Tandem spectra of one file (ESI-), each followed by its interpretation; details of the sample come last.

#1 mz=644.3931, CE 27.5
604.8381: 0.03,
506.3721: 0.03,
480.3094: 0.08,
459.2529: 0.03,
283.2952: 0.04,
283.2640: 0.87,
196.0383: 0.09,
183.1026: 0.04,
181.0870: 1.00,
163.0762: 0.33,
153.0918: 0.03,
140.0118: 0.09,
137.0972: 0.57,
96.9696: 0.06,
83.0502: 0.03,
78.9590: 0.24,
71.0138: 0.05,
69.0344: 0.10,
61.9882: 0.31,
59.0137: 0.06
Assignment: Ranked ion formulas (unconfirmed): C33H59NO9P- (score 0.76, explains 90%). Under C33H59NO9P-: fragment formulas: 480.3094 C23H47NO7P-, 283.2640 C18H35O2-, 196.0383 C5H11NO5P-, 183.1026 C10H15O3-, 181.0870 C10H13O3-, 163.0762 C10H11O2-, 140.0118 C2H7NO4P-, 137.0972 C9H13O-, 96.9696 H2O4P-, 78.9590 O3P-, 71.0138 C3H3O2-, 69.0344 C4H5O-, 59.0137 C2H3O2-.

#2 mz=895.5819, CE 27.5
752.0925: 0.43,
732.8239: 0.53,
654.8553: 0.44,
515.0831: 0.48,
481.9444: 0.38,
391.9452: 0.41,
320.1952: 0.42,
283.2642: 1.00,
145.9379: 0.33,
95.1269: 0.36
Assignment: A weak lead: SQDG 36:0, C45H86O12S, [M+HCOO]-. Some main peaks are unassigned, so the spectrum may be mixed.

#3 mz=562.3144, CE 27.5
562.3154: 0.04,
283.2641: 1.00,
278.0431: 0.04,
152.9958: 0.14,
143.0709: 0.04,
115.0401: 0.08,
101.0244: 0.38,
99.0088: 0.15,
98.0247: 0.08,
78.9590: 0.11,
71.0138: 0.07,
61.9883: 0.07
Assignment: Ranked ion formulas (unconfirmed): C27H49NO9P- (score 0.82, explains 100%). Top candidate: [M-H]- of C27H50NO9P. Under C27H49NO9P-: fragment formulas: 283.2641 C18H35O2-, 115.0401 C5H7O3-, 101.0244 C4H5O3-, 99.0088 C4H3O3-, 98.0247 C4H4NO2-, 78.9590 O3P-, 71.0138 C3H3O2-.

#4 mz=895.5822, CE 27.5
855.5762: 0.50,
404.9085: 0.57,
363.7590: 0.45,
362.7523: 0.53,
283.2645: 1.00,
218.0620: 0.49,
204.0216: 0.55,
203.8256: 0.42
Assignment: Ion formula probably C46H87O14S-. This scan alone may not settle the call. Some main peaks are unassigned, so the spectrum may be mixed.

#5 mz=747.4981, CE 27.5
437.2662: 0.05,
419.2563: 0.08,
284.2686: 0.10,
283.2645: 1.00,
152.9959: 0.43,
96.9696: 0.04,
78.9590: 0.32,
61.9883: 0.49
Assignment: Ion formula probably C43H72O8P-. Class: Glycerophospholipids.
Peak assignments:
- 437.2662 = C21H42O7P-
- 419.2563 = C21H40O6P-
- 283.2645 = C18H35O2-
- 96.9696 = H2O4P-
- 78.9590 = O3P-

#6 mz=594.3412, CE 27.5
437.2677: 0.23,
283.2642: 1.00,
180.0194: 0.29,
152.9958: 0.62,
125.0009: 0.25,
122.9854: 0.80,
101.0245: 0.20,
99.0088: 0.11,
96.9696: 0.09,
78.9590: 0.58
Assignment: Likely the lipid PS 22:0 (C28H54NO10P, [M-H]-).
Peak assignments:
- 437.2677 = C21H42O7P-
- 283.2642 = C18H35O2-
- 125.0009 = C2H6O4P-
- 122.9854 = C2H4O4P-
- 101.0245 = C4H5O3-
- 99.0088 = C4H3O3-
- 96.9696 = H2O4P-
- 78.9590 = O3P-

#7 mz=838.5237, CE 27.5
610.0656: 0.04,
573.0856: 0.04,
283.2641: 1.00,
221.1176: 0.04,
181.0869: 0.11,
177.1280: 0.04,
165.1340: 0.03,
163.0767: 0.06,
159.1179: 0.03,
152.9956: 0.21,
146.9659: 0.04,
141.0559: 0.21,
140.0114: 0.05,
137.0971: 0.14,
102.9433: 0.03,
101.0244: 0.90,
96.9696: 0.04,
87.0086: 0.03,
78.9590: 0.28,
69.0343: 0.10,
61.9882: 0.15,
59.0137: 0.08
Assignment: Unassigned.

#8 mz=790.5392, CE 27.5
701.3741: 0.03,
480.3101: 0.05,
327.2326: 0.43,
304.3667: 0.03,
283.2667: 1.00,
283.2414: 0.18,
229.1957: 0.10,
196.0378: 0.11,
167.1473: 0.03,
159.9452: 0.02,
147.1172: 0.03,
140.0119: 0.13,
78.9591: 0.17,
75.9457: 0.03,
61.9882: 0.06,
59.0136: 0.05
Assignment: Composition C45H77NO8P-; not identified further.

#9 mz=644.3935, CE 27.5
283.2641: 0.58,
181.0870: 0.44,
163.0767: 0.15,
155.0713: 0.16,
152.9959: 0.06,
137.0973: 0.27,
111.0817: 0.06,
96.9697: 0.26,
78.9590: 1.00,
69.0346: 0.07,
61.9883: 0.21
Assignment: Ranked ion formulas (unconfirmed): C33H59NO9P- (score 0.84, explains 100%). Under C33H59NO9P-: assigned ions: 283.2641 C18H35O2-, 181.0870 C10H13O3-, 163.0767 C10H11O2-, 155.0713 C8H11O3-, 137.0973 C9H13O-, 111.0817 C7H11O-, 96.9697 H2O4P-, 78.9590 O3P-, 69.0346 C4H5O-.

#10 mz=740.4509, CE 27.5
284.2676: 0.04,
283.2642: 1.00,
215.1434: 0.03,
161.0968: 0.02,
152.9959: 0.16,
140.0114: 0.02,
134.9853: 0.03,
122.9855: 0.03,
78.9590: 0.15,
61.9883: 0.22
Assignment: Ranked ion formulas (unconfirmed): C39H67NO10P- (score 0.89, explains 95%). Under C39H67NO10P-: assigned ions: 283.2642 C18H35O2-, 78.9590 O3P-.

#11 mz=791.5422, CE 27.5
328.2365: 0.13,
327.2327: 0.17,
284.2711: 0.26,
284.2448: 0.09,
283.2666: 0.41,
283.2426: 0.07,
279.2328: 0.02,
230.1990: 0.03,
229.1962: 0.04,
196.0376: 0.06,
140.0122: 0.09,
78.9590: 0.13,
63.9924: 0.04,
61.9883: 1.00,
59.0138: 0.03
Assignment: Composition C45H77NO8P-; not identified further. Class: Glycerophospholipids. The selected precursor is its M+1 isotope peak.

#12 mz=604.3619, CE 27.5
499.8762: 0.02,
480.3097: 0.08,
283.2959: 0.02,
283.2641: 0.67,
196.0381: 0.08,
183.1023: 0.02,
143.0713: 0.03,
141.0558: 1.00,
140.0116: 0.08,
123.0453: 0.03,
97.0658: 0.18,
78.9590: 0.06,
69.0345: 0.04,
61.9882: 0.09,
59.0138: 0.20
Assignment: Ion formula probably C30H55NO9P-.
Peak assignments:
- 480.3097 = C23H47NO7P-
- 283.2641 = C18H35O2-
- 196.0381 = C5H11NO5P-
- 141.0558 = C7H9O3-
- 140.0116 = C2H7NO4P-
- 97.0658 = C6H9O-
- 78.9590 = O3P-
- 59.0138 = C2H3O2-

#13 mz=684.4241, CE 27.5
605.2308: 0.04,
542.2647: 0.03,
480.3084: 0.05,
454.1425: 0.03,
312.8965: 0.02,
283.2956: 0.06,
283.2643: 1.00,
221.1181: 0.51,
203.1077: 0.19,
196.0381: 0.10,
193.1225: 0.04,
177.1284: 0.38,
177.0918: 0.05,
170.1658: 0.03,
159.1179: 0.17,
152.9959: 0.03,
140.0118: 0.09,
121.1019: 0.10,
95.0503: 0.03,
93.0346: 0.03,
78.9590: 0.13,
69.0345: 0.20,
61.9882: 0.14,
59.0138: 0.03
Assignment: Ranked ion formulas (unconfirmed): C36H63NO9P- (score 0.88, explains 88%). Under C36H63NO9P-: main product ions: 480.3084 C23H47NO7P-, 283.2643 C18H35O2-, 221.1181 C13H17O3-, 203.1077 C13H15O2-, 196.0381 C5H11NO5P-, 177.1284 C12H17O-, 177.0918 C11H13O2-, 159.1179 C12H15-, 140.0118 C2H7NO4P-, 121.1019 C9H13-, 78.9590 O3P-, 69.0345 C4H5O-.

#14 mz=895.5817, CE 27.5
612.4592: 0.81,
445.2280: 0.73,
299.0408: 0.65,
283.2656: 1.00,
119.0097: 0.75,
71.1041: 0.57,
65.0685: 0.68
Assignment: Ion formula probably C46H87O14S-.

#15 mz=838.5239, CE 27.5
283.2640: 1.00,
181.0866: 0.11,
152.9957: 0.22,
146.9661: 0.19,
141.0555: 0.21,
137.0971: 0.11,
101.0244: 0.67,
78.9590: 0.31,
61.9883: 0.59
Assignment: Unassigned.
